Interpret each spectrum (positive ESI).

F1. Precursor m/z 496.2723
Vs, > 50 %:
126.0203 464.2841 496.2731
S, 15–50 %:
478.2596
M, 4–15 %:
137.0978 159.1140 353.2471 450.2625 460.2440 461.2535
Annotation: Losses from the precursor: H2O to 478.2596, CH2O2 to 450.2625. Formula: undetermined. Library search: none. tR 336 s.

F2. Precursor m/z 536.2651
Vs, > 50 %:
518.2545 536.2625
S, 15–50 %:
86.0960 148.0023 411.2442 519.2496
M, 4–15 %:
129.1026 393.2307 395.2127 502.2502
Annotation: Tentative composition C26H43NNaO7S+. tR 336 s.

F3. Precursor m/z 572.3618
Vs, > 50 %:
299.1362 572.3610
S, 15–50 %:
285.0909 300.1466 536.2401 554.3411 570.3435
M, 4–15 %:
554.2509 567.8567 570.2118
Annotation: Formula: undetermined. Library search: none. tR 359 s.

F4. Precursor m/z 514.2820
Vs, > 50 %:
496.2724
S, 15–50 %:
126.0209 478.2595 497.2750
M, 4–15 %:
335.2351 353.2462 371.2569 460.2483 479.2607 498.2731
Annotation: Likely formula C26H43NO7S ([M+H]+, ion C26H44NO7S+). tR 335 s.

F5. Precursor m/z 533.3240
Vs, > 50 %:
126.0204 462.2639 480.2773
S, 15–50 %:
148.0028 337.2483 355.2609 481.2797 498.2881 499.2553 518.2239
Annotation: The ion is C26H49N2O7S+. This scan alone may not settle the call. tR 321 s.
Peak assignments: 462.2639: C26H40NO4S+ (loss of H9NO3) | 126.0204: C2H8NO3S+

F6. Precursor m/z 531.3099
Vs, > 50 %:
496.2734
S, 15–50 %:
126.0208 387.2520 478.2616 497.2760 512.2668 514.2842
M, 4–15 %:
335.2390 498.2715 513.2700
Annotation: Tentative composition C26H47N2O7S+. tR 335 s.

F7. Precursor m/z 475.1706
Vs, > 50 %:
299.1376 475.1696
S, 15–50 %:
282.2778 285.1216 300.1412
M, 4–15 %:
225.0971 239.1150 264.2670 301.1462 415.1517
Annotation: Losses from the precursor: C6H8O6 to 299.1376. Formula: undetermined. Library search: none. tR 334 s.

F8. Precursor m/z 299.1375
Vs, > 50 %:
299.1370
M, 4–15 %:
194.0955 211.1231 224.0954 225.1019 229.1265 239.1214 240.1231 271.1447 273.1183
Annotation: Tentative composition C17H19N2O3+. This scan alone may not settle the call. tR 312 s.

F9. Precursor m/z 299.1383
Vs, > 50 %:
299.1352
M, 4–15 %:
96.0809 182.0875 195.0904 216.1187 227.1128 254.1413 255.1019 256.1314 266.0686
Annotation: Tentative composition C17H19N2O3+. tR 313 s.

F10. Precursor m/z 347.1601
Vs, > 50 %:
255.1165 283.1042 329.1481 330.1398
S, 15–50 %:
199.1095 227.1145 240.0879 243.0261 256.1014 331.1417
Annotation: Tentative composition C18H23N2O5+. This scan alone may not settle the call. tR 339 s.

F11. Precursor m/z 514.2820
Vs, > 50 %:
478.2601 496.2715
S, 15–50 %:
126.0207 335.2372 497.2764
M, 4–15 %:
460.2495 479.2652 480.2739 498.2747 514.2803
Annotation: Likely formula C26H43NO7S ([M+H]+, ion C26H44NO7S+). Likely class: Steroids and steroid derivatives. tR 329 s.
Peak assignments: 514.2803: precursor | 496.2715: C26H42NO6S+ (loss of H2O) | 478.2601: C26H40NO5S+ (loss of 2 H2O) | 460.2495: C26H38NO4S+ (loss of 3 H2O) | 335.2372: C21H35OS+ (loss of C5H9NO6) | 126.0207: C2H8NO3S+
Candidates for C26H43NO7S [M+H]+, with the chance of each: 11% CC(CCC(=O)NCCS(=O)(=O)O)C1CCC2C3C(=O)C(O)C4CC(O)CCC4(C)C3CCC12C (in silico) | 9% 7-oxo-taurodeoxycholate, CC(CCC(=O)NCCS(=O)(=O)O)C1CCC2C3C(=O)CC4CC(O)CCC4(C)C3CC(O)C12C | 80% none of these

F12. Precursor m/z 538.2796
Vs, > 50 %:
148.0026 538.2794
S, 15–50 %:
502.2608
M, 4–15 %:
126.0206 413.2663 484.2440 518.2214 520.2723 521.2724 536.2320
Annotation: Likely formula C26H45NO7S ([M+Na]+, ion C26H45NNaO7S+). Likely class: Steroids and steroid derivatives. tR 321 s.
Peak assignments: 538.2794: precursor | 521.2724: C26H44NNaO6S+• | 126.0206: C2H8NO3S+
Candidates for C26H45NO7S [M+Na]+, with the chance of each: 30% taurohyocholic acid, CC(CCC(=O)NCCS(=O)(=O)O)C1CCC2C3C(O)C(O)C4CC(O)CCC4(C)C3CCC12C | 4% CC(CCC(=O)NCCS(=O)(=O)O)C1CCC2C3C(O)CC4CC(O)CCC4(C)C3C(O)CC12C | 4% CC(CCC(=O)NCCS(=O)(=O)O)C1CCC2C3CC(O)C4CC(O)CCC4(C)C3CC(O)C12C | 62% none of these

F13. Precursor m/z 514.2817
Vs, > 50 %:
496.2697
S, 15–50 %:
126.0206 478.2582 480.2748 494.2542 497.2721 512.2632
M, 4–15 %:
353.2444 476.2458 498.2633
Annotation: Likely formula C26H43NO7S ([M+H]+, ion C26H44NO7S+). Likely class: Steroids and steroid derivatives. This scan alone may not settle the call. tR 337 s.
Peak assignments: 498.2633: C26H42O7S+• | 496.2697: C26H42NO6S+ (loss of H2O) | 478.2582: C26H40NO5S+ (loss of 2 H2O) | 353.2444: C24H33O2+ (loss of C2H11NO5S) | 126.0206: C2H8NO3S+
Candidates for C26H43NO7S [M+H]+, with the chance of each: 10% CC(CCC(=O)NCCS(=O)(=O)O)C1CCC2C3C(=O)C(O)C4CC(O)CCC4(C)C3CCC12C (in silico) | 8% 7-oxo-taurodeoxycholate, CC(CCC(=O)NCCS(=O)(=O)O)C1CCC2C3C(=O)CC4CC(O)CCC4(C)C3CC(O)C12C | 82% none of these

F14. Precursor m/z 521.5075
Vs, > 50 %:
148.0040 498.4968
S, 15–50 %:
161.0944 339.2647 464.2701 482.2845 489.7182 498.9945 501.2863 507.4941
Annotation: Formula: undetermined. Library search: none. tR 360 s.

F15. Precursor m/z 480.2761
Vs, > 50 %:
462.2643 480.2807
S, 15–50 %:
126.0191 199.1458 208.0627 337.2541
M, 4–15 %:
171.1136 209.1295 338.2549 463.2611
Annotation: Losses from the precursor: H2O to 462.2643. Formula: undetermined. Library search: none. tR 354 s.

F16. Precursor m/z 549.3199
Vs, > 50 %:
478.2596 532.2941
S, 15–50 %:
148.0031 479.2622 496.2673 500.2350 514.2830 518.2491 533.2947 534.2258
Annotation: Tentative composition C26H49N2O8S+. tR 328 s.

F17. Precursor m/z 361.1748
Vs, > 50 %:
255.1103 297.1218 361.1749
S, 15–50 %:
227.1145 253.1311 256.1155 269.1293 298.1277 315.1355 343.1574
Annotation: Tentative composition C19H25N2O5+. tR 337 s.
Peak assignments: 361.1749: precursor | 297.1218: C17H17N2O3+ (loss of C2H8O2) | 255.1103: C15H15N2O2+ (loss of C4H10O3) | 253.1311: C16H17N2O+ (loss of C3H8O4) | 227.1145: C14H15N2O+ (loss of C5H10O4)
Candidates for C19H24N2O5 [M+H]+, with the chance of each: 43% CCOC(=O)C(=NO)C1=NC2(CCCC2)Cc2cc(OC)c(OC)cc21 | 57% none of these

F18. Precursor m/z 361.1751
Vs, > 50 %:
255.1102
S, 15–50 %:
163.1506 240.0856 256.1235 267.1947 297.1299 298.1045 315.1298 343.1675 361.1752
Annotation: Formula: undetermined. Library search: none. tR 345 s.

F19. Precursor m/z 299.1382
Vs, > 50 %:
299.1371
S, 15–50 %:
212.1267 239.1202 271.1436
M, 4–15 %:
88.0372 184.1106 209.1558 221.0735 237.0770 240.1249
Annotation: Tentative composition C17H19N2O3+. tR 308 s.

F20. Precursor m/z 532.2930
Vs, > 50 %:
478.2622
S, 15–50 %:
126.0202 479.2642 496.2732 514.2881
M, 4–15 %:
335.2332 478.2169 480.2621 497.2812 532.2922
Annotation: Tentative composition C26H46NO8S+. This scan alone may not settle the call. tR 332 s.

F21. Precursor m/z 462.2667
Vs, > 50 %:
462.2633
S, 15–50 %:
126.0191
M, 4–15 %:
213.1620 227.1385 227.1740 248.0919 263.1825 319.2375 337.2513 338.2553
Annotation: Tentative composition C26H40NO4S+. tR 352 s.
Peak assignments: 462.2633: precursor | 338.2553: C24H34O+• | 319.2375: C24H31+ (loss of C2H9NO4S) | 248.0919: C10H18NO4S+ | 213.1620: C16H21+

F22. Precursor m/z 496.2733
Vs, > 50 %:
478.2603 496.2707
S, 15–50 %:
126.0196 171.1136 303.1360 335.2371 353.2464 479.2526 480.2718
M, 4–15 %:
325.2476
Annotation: Likely formula C26H41NO6S ([M+H]+, ion C26H42NO6S+). Likely class: Steroids and steroid derivatives. This scan alone may not settle the call. tR 329 s.
Peak assignments: 496.2707: precursor | 478.2603: C26H40NO5S+ (loss of H2O) | 335.2371: C21H35OS+ (loss of C5H7NO5) | 325.2476: C23H33O+ (loss of C3H9NO5S)
Candidates for C26H41NO6S [M+H]+, with the chance of each: 9% CC(CCC(=O)NCCS(=O)(=O)O)C1CCC2C3CCC4CC(=O)CCC4(C)C3=CC(O)C12C (in silico) | 4% CC(CCC(=O)NCCS(=O)(=O)O)C1CCC2C3C(=O)C=C4CC(O)CCC4(C)C3CCC12C (in silico) | 3% CC(CCC(=O)NCCS(=O)(=O)O)C1CCC2C3=C(C(=O)CC21C)C1(C)CCC(O)CC1CC3 (in silico) | 84% none of these

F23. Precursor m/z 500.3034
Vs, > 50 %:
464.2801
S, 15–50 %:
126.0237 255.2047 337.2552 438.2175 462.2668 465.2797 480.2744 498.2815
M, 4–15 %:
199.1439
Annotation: Likely formula C26H45NO6S ([M+H]+, ion C26H46NO6S+). tR 337 s.

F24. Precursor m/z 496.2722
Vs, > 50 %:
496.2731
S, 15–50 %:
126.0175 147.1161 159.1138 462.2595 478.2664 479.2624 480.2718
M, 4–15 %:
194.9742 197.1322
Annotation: Small ions: 147.1161 C11H15+, 126.0175 C5H4NO3+. Formula: undetermined. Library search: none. tR 330 s.

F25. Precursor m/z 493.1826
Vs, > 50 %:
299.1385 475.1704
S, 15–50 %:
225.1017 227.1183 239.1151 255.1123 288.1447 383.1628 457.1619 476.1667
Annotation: Losses from the precursor: H2O to 475.1704. Tentative formulas, best first: C25H29F3N2O3P+ (78% of fragment height). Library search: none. tR 316 s.

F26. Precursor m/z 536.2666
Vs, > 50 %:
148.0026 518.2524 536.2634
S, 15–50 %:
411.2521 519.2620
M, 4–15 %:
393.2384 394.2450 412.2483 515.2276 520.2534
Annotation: Tentatively CC(CCC(=O)NCCS(=O)(=O)O)C1CCC2C3C(O)CC4CC(O)CCC4(C)C3CC(=O)C12C or a related isomer (C26H43NO7S, [M+Na]+). Likely class: Steroids and steroid derivatives. tR 333 s.
Peak assignments: 536.2634: precursor | 518.2524: C26H41NNaO6S+ (loss of H2O)

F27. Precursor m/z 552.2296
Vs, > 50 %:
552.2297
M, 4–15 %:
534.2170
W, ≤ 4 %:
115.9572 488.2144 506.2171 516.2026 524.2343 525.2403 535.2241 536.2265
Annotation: Losses from the precursor: H2O to 534.2170, CO to 524.2343. Tentative formulas, best first: C27H33F3N3O6+ (78% of fragment height); C30H32F2N3O5+ (74% of fragment height). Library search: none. tR 333 s.

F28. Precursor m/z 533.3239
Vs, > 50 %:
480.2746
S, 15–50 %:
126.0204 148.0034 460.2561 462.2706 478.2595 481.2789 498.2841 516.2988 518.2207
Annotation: Likely formula C26H45NO7S ([M+NH4]+, ion C26H49N2O7S+). Likely class: Steroids and steroid derivatives. tR 318 s.
Peak assignments: 498.2841: C26H44NO6S+ (loss of H2O + NH3) | 480.2746: C26H42NO5S+ (loss of 2 H2O + NH3) | 460.2561: C22H40N2O6S+• | 126.0204: C2H8NO3S+
Candidates for C26H45NO7S [M+NH4]+, with the chance of each: 9% taurohyocholic acid, CC(CCC(=O)NCCS(=O)(=O)O)C1CCC2C3C(O)C(O)C4CC(O)CCC4(C)C3CCC12C | 6% CC(CCC(=O)NCCS(=O)(=O)O)C1CCC2C3(O)CCC4CC(O)CCC4(C)C3CC(O)C12C | 4% CC(CCC(=O)O)C1CCC2C3C(O)CC4CC(NCCS(=O)(=O)O)CCC4(C)C3CC(O)C12C | 81% none of these

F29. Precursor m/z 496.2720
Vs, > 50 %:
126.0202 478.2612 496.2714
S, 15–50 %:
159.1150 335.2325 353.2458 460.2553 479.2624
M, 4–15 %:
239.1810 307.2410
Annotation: Likely formula C26H41NO6S ([M+H]+, ion C26H42NO6S+). Likely class: Steroids and steroid derivatives. tR 327 s.
Peak assignments: 496.2714: precursor | 478.2612: C26H40NO5S+ (loss of H2O) | 335.2325: C24H31O+ (loss of C2H11NO5S) | 239.1810: C15H27S+ | 159.1150: C12H15+ | 126.0202: C2H8NO3S+
Candidates for C26H41NO6S [M+H]+, with the chance of each: 10% CC(CCC(=O)NCCS(=O)(=O)O)C1CCC2C3CCC4CC(=O)CCC4(C)C3=CC(O)C12C (in silico) | 4% CC(CCC(=O)NCCS(=O)(=O)O)C1CCC2C3C(=O)C=C4CC(O)CCC4(C)C3CCC12C (in silico) | 4% CC(CCC(=O)NCCS(=O)(=O)O)C1CCC2C3=C(C(=O)CC21C)C1(C)CCC(O)CC1CC3 (in silico) | 82% none of these

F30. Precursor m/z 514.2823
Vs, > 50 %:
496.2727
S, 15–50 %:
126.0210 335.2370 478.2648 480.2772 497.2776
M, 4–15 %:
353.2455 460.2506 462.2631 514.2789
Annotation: Likely formula C26H43NO7S ([M+H]+, ion C26H44NO7S+). tR 330 s.

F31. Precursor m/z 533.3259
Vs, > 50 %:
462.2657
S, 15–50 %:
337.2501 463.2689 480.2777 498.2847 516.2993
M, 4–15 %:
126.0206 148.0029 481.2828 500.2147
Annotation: [M+NH4]+ of C26H45NO7S; probably Taurocholic acid, CC(CCC(=O)NCCS(=O)(=O)O)C1CCC2C3C(O)CC4CC(O)CCC4(C)C3CC(O)C12C or a near isomer. Likely class: Steroids and steroid derivatives. tR 350 s.
Peak assignments: 498.2847: C26H44NO6S+ (loss of H2O + NH3) | 462.2657: C26H40NO4S+ (loss of H9NO3) | 126.0206: C2H8NO3S+
Candidates for C26H45NO7S [M+NH4]+, with the chance of each: 31% Taurocholic acid, CC(CCC(=O)NCCS(=O)(=O)O)C1CCC2C3C(O)CC4CC(O)CCC4(C)C3CC(O)C12C | 9% CC(CCC(=O)NCCS(=O)(=O)O)C1CCC2C3(O)CCC4CC(O)CCC4(C)C3CC(O)C12C | 5% CC(CCC(=O)NCCS(=O)(=O)O)C1CCC2C3C(O)CC4CC(O)CCC4(C)C3(O)CCC12C | 5% CC1CC(O)CC2CC(O)C3C(CC(O)C4(C)C(C(C)CCC(=O)NCCS(=O)(=O)O)CCC34)C12 | 4% CC(CCC(=O)NCCS(=O)(=O)O)C1C(O)CC2C3C(O)CC4CC(O)CCC4(C)C3CCC21C | 46% none of these

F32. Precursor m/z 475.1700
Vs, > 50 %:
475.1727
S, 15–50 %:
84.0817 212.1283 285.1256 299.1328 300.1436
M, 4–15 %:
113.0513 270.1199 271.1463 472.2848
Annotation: Formula: undetermined. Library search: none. tR 306 s.

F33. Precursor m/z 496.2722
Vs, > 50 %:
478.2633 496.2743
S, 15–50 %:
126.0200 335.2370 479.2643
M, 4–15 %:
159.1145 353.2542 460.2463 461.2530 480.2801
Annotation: Losses from the precursor: 2 H2O to 460.2463. Formula: undetermined. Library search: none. tR 328 s.

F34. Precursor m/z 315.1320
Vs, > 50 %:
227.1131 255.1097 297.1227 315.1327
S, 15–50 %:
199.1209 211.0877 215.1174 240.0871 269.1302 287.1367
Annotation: Likely formula C17H18N2O4 ([M+H]+, ion C17H19N2O4+). tR 356 s.

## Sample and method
Organism: Mus musculus
MS platform: Bruker impact HD (Q-TOF)
Preparation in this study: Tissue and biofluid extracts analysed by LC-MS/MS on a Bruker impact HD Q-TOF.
This injection: time: embryonic day 17.5
Title: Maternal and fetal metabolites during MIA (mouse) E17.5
